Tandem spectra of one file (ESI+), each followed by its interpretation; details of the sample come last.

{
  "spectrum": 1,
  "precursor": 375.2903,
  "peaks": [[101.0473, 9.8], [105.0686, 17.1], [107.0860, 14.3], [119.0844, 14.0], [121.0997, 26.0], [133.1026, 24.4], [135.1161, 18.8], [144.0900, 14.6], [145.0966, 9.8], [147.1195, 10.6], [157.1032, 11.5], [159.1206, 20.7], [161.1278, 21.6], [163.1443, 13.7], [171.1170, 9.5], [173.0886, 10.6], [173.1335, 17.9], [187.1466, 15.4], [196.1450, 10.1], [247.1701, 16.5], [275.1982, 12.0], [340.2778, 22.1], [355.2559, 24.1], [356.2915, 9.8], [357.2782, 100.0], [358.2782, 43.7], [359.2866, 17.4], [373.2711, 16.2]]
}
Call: Ion formula C24H39O3+; adduct and structure open. Eluted at 3.7 min.

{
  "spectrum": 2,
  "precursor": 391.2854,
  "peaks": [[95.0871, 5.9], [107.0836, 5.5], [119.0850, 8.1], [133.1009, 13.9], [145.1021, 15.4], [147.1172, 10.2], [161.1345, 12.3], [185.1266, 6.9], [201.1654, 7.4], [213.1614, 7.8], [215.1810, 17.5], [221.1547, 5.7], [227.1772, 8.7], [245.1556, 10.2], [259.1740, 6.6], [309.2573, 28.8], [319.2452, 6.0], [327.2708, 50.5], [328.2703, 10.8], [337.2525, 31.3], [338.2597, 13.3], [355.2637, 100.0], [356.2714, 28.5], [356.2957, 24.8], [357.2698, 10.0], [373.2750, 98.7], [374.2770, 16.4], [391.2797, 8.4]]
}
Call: [M+H]+ of C24H38O4; best candidate, uncertain: 12-Ketolithocholic acid, CC(CCC(=O)O)C1CCC2C3CCC4CC(O)CCC4(C)C3CC(=O)C12C. Confidence 0.58. Eluted at 3.7 min.
Chance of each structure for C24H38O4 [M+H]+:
- 12-Ketolithocholic acid, CC(CCC(=O)O)C1CCC2C3CCC4CC(O)CCC4(C)C3CC(=O)C12C 0.58
- CC(CCC(=O)O)C1CCC2C3CCC4CCCCC4(C)C3C(=O)C(O)C12C 0.07
- 3beta-Hydroxy-11-oxo-5beta-cholan-24-oic Acid, CC(CCC(=O)O)C1CCC2C3CCC4CC(O)CCC4(C)C3C(=O)CC12C 0.04
- 3a,7k-chenodeoxy-cholic-acid, CC(CCC(=O)O)C1CCC2C3C(=O)CC4CC(O)CCC4(C)C3CCC12C 0.04
- 7beta-Hydroxy-12-oxo-5beta-cholan-24-oic Acid, CC(CCC(=O)O)C1CCC2C3C(O)CC4CCCCC4(C)C3CC(=O)C12C 0.04
- something else 0.23
Peaks:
- 391.2797 C24H39O4+ (precursor)
- 373.2750 C24H37O3+ (H2O lost)
- 356.2714 C24H36O2+•
- 355.2637 C24H35O2+ (2 H2O lost)
- 338.2597 C24H34O+•
- 337.2525 C24H33O+ (3 H2O lost)
- 309.2573 C23H33+ (CH6O4 lost)
- 221.1547 C14H21O2+ (C10H18O2 lost)
- 147.1172 C11H15+
- 145.1021 C11H13+
- 133.1009 C10H13+
- 119.0850 C9H11+

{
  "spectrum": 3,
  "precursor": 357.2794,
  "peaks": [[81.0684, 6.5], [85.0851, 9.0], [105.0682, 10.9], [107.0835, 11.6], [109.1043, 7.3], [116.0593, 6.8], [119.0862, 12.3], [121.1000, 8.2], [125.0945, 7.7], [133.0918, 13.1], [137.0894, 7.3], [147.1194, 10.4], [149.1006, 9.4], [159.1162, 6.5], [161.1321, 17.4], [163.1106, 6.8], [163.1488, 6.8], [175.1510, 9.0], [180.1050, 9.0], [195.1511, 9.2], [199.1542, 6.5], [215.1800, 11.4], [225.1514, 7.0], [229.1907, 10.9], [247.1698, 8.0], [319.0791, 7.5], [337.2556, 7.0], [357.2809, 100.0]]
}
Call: Ion formula C24H37O2+; adduct and structure open. Eluted at 3.7 min.

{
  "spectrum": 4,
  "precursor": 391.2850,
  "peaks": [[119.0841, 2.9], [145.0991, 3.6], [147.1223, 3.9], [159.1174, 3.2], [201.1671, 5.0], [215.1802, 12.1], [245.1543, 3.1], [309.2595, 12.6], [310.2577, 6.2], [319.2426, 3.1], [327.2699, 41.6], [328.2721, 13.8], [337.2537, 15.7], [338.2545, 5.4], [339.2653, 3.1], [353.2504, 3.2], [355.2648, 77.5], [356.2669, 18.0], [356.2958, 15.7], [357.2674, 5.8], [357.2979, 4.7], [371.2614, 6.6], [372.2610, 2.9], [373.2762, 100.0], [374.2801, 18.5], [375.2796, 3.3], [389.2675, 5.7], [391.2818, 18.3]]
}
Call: Ion formula C24H39O4+; adduct and structure open. This scan alone may not settle the call. Eluted at 3.7 min.

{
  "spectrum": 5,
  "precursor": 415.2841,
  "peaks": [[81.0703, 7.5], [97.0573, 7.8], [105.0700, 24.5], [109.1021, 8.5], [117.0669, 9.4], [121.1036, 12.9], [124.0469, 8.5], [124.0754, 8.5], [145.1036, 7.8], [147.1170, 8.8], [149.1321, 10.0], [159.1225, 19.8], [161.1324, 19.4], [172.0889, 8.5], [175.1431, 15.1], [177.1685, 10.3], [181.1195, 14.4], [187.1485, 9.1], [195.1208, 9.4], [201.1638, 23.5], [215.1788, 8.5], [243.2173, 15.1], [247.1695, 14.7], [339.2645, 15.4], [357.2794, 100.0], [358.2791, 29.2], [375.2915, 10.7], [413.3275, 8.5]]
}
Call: Fragments with one fitting formula: 161.1324 C12H17+, 149.1321 C11H17+, 147.1170 C11H15+, 109.1021 C8H13+, 105.0700 C8H9+, 81.0703 C6H9+. No formula scored well. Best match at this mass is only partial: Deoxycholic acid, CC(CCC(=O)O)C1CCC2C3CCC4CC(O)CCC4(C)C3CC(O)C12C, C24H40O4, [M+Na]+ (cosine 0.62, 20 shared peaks). Eluted at 3.8 min.

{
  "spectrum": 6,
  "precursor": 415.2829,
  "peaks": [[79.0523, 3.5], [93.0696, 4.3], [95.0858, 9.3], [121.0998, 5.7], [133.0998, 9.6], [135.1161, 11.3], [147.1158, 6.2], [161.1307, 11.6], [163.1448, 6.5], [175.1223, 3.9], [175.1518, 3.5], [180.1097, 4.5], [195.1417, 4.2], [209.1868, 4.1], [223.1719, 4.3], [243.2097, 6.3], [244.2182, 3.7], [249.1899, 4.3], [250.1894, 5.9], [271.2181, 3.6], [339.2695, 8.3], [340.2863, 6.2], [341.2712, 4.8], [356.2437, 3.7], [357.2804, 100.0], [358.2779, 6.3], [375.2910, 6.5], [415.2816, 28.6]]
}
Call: Likely Hyodeoxycholic acid, CC(CCC(=O)O)C1CCC2C3CC(O)C4CC(O)CCC4(C)C3CCC12C or a close isomer (C24H40O4, [M+Na]+). Confidence 0.84. Eluted at 3.8 min.
Chance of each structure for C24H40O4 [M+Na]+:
- 1beta,3alpha-Dihydroxy-5beta-cholan-24-oic Acid, CC(CCC(=O)O)C1CCC2C3CCC4CC(O)CC(O)C4(C)C3CCC12C 0.06
- ChenoDeoxyCholic acid, CC(CCC(=O)O)C1CCC2C3C(O)CC4CC(O)CCC4(C)C3CCC12C 0.06
- CC(CCC(=O)O)C1CCC2C3CCC4CC(O)CCC4(C)C3C(O)CC12C 0.06
- Deoxycholic acid, CC(CCC(=O)O)C1CCC2C3CCC4CC(O)CCC4(C)C3CC(O)C12C 0.06
- Hyodeoxycholic acid, CC(CCC(=O)O)C1CCC2C3CC(O)C4CC(O)CCC4(C)C3CCC12C 0.05
- something else 0.71
Peaks:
- 415.2816 C24H40NaO4+ (precursor)
- 375.2910 C24H39O3+ (HNaO lost)
- 357.2804 C24H37O2+ (H3NaO2 lost)
- 339.2695 C24H35O+ (H5NaO3 lost)
- 209.1868 C12H26NaO+
- 147.1158 C11H15+
- 135.1161 C10H15+
- 95.0858 C7H11+
- 93.0696 C7H9+

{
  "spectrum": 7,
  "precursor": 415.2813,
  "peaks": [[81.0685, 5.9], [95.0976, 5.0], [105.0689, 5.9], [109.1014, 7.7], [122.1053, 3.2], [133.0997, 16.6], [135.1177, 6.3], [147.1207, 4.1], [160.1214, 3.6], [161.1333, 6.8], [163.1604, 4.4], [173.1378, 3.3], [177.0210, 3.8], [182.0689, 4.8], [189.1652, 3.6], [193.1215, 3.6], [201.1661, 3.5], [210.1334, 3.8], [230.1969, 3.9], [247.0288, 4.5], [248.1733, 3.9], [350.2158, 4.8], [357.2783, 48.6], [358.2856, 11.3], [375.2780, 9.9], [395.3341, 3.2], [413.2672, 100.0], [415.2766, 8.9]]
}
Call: Ion formula C24H40NaO4+; adduct and structure open. Eluted at 3.8 min.

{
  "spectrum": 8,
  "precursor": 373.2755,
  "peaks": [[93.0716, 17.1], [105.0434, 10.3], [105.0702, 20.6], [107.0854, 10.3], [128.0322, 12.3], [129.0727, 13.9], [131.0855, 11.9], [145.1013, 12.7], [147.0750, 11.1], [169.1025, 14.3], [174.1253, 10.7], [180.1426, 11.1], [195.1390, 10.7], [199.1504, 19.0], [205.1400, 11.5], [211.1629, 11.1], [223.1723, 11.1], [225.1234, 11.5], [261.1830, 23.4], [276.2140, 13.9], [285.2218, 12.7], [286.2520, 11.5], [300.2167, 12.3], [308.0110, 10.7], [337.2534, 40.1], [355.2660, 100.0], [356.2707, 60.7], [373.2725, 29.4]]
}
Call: Tentative composition C24H37O3+. Eluted at 4.0 min.

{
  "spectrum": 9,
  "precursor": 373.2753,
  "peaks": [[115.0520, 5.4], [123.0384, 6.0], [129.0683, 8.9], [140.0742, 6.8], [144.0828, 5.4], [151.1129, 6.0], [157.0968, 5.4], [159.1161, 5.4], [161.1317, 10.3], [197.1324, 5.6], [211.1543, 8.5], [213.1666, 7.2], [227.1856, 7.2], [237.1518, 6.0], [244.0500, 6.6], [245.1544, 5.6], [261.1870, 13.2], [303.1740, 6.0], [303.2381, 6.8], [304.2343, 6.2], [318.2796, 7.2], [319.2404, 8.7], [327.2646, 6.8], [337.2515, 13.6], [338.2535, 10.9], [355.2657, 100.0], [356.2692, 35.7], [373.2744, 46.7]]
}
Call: Ion formula C24H37O3+; adduct and structure open. This scan alone may not settle the call. Eluted at 4.0 min.

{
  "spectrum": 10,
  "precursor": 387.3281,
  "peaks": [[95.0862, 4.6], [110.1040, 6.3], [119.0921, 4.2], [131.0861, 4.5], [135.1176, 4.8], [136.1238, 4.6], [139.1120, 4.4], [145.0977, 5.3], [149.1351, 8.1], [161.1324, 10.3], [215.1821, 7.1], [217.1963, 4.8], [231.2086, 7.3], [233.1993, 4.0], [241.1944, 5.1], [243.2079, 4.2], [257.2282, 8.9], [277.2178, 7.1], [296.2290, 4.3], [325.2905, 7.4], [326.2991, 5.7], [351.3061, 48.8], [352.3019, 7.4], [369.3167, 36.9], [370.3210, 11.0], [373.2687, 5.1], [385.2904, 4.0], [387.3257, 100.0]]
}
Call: Tentative composition C26H43O2+. This scan alone may not settle the call. Confidence 0.78. Eluted at 4.0 min.
Peaks:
- 387.3257 C26H43O2+ (precursor)
- 369.3167 C26H41O+ (H2O lost)
- 351.3061 C26H39+ (2 H2O lost)
- 325.2905 C24H37+ (C2H6O2 lost)
- 277.2178 C18H29O2+ (C8H14 lost)
- 241.1944 C18H25+ (C8H18O2 lost)
- 217.1963 C16H25+ (C10H18O2 lost)
- 161.1324 C12H17+
- 139.1120 C9H15O+
- 135.1176 C10H15+
- 131.0861 C10H11+
- 95.0862 C7H11+

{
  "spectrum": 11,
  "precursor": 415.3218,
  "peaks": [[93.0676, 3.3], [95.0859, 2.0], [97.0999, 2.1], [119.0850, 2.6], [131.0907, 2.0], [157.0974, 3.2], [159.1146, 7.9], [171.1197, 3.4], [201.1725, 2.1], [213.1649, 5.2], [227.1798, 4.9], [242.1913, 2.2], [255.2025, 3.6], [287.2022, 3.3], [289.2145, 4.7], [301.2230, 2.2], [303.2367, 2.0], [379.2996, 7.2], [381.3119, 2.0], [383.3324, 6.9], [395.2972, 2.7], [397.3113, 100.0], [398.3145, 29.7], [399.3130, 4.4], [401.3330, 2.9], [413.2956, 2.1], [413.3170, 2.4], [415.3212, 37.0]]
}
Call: C27H43O3+; most likely C27H42O3 as [M+H]+. No structure assigned. This scan alone may not settle the call. Confidence 0.72. Eluted at 4.2 min.
Peaks:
- 397.3113 C27H41O2+ (H2O lost)
- 379.2996 C27H39O+ (2 H2O lost)
- 289.2145 C19H29O2+ (C8H14O lost)
- 227.1798 C17H23+ (C10H20O3 lost)
- 213.1649 C16H21+

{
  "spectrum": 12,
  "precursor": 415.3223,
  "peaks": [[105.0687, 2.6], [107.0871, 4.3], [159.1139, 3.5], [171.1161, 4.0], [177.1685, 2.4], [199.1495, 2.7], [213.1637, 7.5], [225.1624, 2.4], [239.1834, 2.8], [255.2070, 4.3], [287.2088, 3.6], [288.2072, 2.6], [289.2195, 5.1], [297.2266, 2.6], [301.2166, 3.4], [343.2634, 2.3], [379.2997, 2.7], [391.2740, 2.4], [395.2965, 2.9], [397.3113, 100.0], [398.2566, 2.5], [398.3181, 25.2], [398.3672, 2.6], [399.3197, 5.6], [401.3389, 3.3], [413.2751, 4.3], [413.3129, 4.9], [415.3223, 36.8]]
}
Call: C27H43O3+; most likely C27H42O3 as [M+H]+. No structure assigned. This scan alone may not settle the call. Confidence 0.72. Eluted at 4.3 min.
Peaks:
- 415.3223 C27H43O3+ (precursor)
- 398.3181 C27H42O2+•
- 397.3113 C27H41O2+ (H2O lost)
- 213.1637 C16H21+

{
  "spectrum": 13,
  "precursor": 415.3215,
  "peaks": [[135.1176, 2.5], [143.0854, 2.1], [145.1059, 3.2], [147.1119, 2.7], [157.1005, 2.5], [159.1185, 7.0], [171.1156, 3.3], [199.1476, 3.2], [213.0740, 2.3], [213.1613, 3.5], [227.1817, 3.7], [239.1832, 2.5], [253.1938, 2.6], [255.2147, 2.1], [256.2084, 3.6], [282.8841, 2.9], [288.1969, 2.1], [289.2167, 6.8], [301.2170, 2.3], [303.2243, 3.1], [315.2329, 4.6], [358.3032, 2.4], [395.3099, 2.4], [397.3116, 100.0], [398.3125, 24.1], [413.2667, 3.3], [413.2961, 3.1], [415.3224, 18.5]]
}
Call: C27H43O3+; most likely C27H42O3 as [M+H]+. No structure assigned. This scan alone may not settle the call. Confidence 0.72. Eluted at 4.3 min.
Peaks:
- 415.3224 C27H43O3+ (precursor)
- 397.3116 C27H41O2+ (H2O lost)
- 315.2329 C21H31O2+ (C6H12O lost)
- 289.2167 C19H29O2+ (C8H14O lost)

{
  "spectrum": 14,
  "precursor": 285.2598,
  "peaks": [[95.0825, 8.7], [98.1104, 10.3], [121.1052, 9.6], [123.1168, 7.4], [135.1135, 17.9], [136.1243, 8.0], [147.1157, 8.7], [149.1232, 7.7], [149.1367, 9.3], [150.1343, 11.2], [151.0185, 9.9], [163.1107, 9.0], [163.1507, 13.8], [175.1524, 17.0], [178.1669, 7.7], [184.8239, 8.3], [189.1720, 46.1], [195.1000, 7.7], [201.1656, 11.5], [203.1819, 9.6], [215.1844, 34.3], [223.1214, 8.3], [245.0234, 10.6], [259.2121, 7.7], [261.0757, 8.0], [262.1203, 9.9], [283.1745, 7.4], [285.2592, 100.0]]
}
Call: Tentative composition C21H33+. This scan alone may not settle the call. Much of the strong signal is not assigned to this ion. Eluted at 4.3 min.

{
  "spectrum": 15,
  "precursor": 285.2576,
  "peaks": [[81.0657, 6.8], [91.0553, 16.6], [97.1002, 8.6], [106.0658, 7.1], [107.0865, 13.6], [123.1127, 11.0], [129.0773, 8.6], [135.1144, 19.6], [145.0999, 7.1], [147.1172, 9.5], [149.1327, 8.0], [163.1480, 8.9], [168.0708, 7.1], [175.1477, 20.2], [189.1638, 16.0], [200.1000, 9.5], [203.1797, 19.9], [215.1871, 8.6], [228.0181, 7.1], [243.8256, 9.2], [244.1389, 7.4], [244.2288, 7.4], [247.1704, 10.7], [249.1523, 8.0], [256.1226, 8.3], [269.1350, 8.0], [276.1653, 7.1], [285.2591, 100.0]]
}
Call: Tentative composition C21H33+. Eluted at 4.3 min.

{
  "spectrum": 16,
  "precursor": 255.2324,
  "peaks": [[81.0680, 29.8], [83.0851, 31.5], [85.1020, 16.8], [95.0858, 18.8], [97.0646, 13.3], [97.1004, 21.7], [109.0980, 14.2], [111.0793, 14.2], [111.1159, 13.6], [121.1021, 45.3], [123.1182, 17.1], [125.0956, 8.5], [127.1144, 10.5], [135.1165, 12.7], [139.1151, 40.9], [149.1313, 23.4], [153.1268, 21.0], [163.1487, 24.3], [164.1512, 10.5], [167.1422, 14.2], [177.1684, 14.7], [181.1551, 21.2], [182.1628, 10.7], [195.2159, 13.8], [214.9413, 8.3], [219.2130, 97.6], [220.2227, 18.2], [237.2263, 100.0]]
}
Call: Ion formula C16H31O2+; adduct and structure open. Eluted at 4.6 min.

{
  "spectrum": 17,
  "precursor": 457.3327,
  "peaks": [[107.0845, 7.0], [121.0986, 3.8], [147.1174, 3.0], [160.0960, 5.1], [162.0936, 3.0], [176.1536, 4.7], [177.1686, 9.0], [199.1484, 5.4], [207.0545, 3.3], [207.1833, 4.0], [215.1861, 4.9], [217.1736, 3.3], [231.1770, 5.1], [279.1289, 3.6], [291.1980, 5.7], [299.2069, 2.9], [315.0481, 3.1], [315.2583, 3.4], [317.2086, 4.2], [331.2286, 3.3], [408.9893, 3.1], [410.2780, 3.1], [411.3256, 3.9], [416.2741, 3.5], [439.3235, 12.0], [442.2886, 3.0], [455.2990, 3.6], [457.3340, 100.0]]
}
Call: Tentative composition C29H45O4+. Eluted at 4.8 min.

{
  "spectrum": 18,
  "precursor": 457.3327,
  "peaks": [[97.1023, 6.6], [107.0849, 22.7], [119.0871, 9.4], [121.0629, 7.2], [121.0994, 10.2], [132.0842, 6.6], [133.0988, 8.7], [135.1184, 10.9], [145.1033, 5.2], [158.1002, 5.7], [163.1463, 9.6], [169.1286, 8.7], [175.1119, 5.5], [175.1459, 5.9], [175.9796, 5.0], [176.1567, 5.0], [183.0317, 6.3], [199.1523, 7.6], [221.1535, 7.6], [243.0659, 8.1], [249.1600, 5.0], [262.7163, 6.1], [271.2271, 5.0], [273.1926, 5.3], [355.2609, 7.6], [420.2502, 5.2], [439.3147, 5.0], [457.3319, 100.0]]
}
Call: Tentative composition C29H45O4+. This scan alone may not settle the call. Eluted at 5.0 min.

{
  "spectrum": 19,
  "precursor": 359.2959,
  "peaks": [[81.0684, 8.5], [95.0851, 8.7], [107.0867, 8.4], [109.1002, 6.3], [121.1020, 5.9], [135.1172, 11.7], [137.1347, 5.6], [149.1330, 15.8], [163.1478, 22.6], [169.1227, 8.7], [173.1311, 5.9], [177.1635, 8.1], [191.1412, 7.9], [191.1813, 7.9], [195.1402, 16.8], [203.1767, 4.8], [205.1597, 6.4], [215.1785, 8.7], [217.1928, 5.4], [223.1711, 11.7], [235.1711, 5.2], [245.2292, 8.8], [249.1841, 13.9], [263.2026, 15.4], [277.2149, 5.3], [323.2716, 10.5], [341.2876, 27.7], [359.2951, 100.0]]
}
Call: [M+H-H2O]+ of C24H40O3; best candidate, uncertain: Lithocholic acid, CC(CCC(=O)O)C1CCC2C3CCC4CC(O)CCC4(C)C3CCC12C. Eluted at 5.0 min.
